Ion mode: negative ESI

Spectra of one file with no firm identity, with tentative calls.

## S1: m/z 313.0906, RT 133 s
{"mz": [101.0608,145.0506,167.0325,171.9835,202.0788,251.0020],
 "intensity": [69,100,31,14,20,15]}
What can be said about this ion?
Neutral losses: C6H10O4 to 167.0325. By mass alone: 145.0506 C6H9O4-, 101.0608 C5H9O2-. Formula: undetermined. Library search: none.

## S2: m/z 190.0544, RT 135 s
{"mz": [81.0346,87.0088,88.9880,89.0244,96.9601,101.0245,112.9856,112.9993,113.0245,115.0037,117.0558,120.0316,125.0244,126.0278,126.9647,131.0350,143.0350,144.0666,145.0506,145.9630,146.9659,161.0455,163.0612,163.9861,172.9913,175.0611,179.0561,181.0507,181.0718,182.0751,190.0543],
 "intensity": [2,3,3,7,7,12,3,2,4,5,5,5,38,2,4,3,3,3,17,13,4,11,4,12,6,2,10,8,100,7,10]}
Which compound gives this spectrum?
Composition C7H12NO3S-; not identified further. A better scan would help confirm this. Some main peaks are unassigned, so the spectrum may be mixed.

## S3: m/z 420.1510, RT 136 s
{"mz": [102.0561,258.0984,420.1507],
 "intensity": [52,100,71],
 "label": ["C4H8NO2-","C11H16NO6- (loss of C6H10O5)","precursor"]}
What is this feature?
Tentative composition C17H26NO11-.

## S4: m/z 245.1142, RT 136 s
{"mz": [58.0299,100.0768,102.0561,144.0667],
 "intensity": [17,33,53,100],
 "label": ["C2H4NO- (loss of C8H13NO4)","C5H10NO- (loss of C5H7NO4)","C4H8NO2- (loss of C6H9NO3)","C6H10NO3- (loss of C4H7NO2)"]}
What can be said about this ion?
Likely formula C10H18N2O5 ([M-H]-, ion C10H17N2O5-).

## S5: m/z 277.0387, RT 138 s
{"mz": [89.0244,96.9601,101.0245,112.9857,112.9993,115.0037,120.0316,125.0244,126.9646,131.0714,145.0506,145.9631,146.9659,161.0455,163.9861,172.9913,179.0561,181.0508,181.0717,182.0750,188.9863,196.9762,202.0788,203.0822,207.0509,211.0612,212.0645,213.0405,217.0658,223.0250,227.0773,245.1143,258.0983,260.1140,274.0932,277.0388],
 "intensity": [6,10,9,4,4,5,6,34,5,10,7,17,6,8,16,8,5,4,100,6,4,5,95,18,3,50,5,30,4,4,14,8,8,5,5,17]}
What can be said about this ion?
By mass alone: 161.0455 C6H9O5-, 145.0506 C6H9O4-, 131.0714 C6H11O3-, 125.0244 C6H5O3-, 115.0037 C4H3O4-, 101.0245 C4H5O3-, 89.0244 C3H5O3-. Formula: undetermined. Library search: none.

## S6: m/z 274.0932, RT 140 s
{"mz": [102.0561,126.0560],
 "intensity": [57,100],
 "label": ["C4H8NO2- (loss of C7H8O5)","C6H8NO2- (loss of C5H8O5)"]}
Annotation?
Tentative composition C11H16NO7-.
Structure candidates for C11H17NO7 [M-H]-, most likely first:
  2-[[(4R)-4-carboxypentanoyl]amino]pentanedioic acid, CC(CCC(=O)NC(CCC(=O)O)C(=O)O)C(=O)O, p=8%
  C=C(C)C(=O)OCC(O)CN(CC(=O)O)CC(=O)O, p=3%
  something else, p=89%

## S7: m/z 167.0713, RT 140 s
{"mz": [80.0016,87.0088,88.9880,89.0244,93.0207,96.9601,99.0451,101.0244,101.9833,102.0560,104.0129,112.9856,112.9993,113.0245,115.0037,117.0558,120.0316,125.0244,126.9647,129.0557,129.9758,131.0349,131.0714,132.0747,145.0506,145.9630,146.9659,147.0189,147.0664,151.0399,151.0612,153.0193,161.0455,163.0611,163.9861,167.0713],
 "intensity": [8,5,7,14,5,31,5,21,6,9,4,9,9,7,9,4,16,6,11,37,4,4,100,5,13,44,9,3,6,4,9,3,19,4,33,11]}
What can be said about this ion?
Tentative composition C9H11O3-.

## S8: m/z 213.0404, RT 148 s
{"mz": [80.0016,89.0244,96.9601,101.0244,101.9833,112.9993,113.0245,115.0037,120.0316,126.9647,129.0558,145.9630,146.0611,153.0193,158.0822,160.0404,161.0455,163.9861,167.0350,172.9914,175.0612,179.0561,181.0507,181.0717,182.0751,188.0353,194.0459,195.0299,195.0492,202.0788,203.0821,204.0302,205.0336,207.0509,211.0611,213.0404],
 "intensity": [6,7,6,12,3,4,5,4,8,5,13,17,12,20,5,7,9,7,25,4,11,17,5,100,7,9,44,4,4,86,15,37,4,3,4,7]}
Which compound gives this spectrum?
Tentative composition C9H9O6-. Some main peaks are unassigned, so the spectrum may be mixed.
